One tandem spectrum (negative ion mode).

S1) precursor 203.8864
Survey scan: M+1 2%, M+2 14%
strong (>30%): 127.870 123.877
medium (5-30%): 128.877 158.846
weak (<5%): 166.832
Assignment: Likely inorganic or metal-containing ion. It comes off at 12.6 min. CE 35.

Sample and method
Organism: Homo sapiens
Mass spectrometer: Thermo Fusion Tribrid Orbitrap
Preparation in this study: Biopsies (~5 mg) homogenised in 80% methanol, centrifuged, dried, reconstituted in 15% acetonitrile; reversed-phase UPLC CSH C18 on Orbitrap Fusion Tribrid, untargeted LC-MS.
Material: colon biopsy
Treatment: none (non-IBD control)
Clinical group: non-IBD control
Run details: sample source: Biopsy; factor: Control
Project: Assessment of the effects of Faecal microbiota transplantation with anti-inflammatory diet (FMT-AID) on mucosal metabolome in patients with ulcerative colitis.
